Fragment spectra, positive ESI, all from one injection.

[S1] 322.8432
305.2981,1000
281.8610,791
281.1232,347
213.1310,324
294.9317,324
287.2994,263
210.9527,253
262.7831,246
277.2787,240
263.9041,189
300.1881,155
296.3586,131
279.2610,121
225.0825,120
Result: Reads as inorganic or metal-containing ion. This scan alone may not settle the call. Observed at 1.0 min.

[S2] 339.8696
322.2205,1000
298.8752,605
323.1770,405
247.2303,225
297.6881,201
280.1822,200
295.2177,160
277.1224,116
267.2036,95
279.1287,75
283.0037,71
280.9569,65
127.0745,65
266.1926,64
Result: Reads as inorganic or metal-containing ion. This scan alone may not settle the call. Observed at 2.1 min.

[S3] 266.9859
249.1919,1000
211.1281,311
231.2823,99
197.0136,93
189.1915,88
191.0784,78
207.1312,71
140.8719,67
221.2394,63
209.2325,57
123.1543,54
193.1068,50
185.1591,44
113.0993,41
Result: Reads as inorganic or metal-containing ion. This scan alone may not settle the call. Observed at 2.4 min.

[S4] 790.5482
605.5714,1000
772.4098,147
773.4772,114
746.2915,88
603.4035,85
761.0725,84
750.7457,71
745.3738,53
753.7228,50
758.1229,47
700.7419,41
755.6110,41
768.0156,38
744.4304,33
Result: Tentative composition C42H79NO10P+. What was isolated is the M+2 isotope of that ion. Observed at 2.8 min.

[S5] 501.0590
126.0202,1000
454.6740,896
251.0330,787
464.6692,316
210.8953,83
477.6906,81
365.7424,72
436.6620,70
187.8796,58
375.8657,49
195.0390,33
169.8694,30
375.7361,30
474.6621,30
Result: Reads as inorganic or metal-containing ion. Observed at 3.0 min.

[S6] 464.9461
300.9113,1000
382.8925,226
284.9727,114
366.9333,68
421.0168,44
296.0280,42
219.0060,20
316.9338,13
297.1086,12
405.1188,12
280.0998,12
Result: Reads as inorganic or metal-containing ion. Observed at 3.2 min.

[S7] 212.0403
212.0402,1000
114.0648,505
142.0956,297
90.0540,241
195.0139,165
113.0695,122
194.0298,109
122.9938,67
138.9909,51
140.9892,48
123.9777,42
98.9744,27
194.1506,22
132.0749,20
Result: Precursor loses NH3 to 195.0139, H2O to 194.0298. No confident formula. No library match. Observed at 3.6 min.

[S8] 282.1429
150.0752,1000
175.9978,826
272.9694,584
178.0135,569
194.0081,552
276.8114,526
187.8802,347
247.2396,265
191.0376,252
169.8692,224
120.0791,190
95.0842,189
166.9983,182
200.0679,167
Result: No confident formula. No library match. Observed at 3.9 min.

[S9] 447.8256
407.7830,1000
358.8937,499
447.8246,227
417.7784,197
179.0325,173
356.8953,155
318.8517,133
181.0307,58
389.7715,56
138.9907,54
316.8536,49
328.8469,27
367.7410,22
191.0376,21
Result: Reads as inorganic or metal-containing ion. Observed at 3.9 min.

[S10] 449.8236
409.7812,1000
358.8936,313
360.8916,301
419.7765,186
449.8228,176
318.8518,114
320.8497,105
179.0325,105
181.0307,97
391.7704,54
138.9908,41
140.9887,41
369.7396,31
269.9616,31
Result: Reads as inorganic or metal-containing ion. Observed at 4.0 min.

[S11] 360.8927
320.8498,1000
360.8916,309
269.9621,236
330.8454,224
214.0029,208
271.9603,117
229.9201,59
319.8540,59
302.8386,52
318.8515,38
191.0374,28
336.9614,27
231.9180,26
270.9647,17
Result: Reads as inorganic or metal-containing ion. Observed at 4.0 min.

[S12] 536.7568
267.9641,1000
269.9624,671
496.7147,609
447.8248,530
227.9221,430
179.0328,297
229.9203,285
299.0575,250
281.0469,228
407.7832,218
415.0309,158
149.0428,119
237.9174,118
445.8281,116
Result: Reads as inorganic or metal-containing ion. Observed at 4.0 min.

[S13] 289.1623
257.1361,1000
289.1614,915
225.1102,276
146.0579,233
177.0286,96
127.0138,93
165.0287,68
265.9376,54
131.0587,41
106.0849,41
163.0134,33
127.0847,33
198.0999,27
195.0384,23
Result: Precursor loses CH4O to 257.1361. No confident formula. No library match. Observed at 4.2 min.

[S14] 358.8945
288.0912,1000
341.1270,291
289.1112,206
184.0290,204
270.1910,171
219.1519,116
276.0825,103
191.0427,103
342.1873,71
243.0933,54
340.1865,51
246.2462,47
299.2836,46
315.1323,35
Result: Reads as inorganic or metal-containing ion. This scan alone may not settle the call. Observed at 4.7 min.

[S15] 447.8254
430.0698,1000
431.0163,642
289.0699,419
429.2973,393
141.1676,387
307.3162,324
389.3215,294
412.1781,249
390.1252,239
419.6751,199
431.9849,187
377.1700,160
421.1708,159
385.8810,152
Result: Reads as inorganic or metal-containing ion. This scan alone may not settle the call. Observed at 5.1 min.

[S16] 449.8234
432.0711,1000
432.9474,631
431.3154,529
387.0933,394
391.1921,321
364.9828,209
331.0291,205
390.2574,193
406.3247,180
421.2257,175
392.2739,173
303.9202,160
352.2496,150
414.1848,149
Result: Reads as inorganic or metal-containing ion. This scan alone may not settle the call. Observed at 5.2 min.

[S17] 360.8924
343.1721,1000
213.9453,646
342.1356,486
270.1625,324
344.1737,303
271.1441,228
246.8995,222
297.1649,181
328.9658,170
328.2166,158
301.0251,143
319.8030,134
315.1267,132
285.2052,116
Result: Reads as inorganic or metal-containing ion. This scan alone may not settle the call. Observed at 5.2 min.

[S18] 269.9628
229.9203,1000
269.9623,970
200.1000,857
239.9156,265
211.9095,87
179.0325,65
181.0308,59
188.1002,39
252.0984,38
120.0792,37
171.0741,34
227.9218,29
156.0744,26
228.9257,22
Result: Reads as inorganic or metal-containing ion. Observed at 5.5 min.

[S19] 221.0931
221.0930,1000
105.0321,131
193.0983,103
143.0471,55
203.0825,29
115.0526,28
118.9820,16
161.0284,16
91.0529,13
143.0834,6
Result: Precursor loses H2O to 203.0825, CO to 193.0983, C6H6 to 143.0471. No confident formula. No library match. Observed at 5.8 min.

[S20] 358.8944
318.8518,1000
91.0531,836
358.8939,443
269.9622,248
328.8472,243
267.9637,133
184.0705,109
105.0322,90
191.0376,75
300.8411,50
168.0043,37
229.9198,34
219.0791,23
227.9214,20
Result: Reads as inorganic or metal-containing ion. Observed at 6.0 min.

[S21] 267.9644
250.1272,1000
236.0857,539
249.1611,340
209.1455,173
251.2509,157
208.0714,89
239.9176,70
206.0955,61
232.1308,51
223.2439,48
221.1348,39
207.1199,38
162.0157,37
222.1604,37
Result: Reads as inorganic or metal-containing ion. This scan alone may not settle the call. Observed at 6.3 min.

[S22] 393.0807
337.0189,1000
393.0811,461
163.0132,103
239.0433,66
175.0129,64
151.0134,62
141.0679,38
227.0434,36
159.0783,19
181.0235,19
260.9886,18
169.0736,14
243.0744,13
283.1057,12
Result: Precursor loses C4H8 to 337.0189. Tentative formulas, best first: C17H14N4NaO6+ (score 0.10, explains 90%). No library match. Observed at 6.4 min.

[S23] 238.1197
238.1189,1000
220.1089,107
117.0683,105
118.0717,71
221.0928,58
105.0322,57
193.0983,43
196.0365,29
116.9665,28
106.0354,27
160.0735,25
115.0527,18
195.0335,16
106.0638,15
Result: Precursor loses NH3 to 221.0928, H2O to 220.1089, CH3NO to 193.0983, C6H6 to 160.0735. No confident formula. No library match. Observed at 7.1 min.

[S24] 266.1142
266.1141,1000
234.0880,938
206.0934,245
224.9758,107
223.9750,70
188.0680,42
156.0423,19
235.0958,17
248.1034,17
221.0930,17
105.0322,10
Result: Precursor loses CH4O to 234.0880, C2H4O2 to 206.0934. Tentative formulas, best first: C12H16N3O4+ (score 0.33, explains 72%). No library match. Observed at 7.6 min.

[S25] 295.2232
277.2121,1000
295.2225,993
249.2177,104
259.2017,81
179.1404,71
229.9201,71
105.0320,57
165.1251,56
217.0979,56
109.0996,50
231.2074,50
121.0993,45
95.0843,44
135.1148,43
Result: Precursor loses H2O to 277.2121, CH2O2 to 249.2177. Tentative formulas, best first: C13H31N2O5+ (score 0.37, explains 35%). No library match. Observed at 7.8 min.

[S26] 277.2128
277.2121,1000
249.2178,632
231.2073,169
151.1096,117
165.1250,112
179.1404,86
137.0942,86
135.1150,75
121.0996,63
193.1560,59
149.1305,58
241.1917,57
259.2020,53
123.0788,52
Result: Precursor loses CO to 249.2178, CH2O2 to 231.2073. Tentative formulas, best first: C13H29N2O4+ (score 0.36, explains 30%). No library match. Observed at 7.8 min.

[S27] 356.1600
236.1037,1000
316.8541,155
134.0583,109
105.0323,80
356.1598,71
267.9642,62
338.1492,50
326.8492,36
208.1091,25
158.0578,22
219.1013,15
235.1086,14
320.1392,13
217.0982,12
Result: Tentative composition C19H22N3O4+. Observed at 8.1 min.
Annotated peaks: m/z 236.1037 C11H14N3O3+; m/z 338.1492 C19H20N3O3+; m/z 356.1598 precursor

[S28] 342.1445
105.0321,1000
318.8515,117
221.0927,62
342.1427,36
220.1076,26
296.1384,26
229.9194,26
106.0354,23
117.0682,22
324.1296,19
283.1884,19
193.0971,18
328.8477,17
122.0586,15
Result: Tentative formulas, best first: C18H20N3O4+ (score 0.89, explains 49%). If right, neutral C18H19N3O4, [M+H]+. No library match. Observed at 8.1 min.

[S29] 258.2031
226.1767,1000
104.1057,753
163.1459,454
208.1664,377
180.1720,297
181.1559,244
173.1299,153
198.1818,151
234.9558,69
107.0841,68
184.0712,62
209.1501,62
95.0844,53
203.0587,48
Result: Precursor loses CH4O to 226.1767, C2H4O2 to 198.1818. No confident formula. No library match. Observed at 8.3 min.

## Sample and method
Sample origin: Homo sapiens
Instrument: LTQ Orbitrap Velos
Time: 0 h
Strain: Calu-3
Extract: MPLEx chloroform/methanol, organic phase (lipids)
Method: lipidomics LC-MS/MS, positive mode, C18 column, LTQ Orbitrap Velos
Material: cultured lung cells, lipid extract
Treatment: mock infection
Project: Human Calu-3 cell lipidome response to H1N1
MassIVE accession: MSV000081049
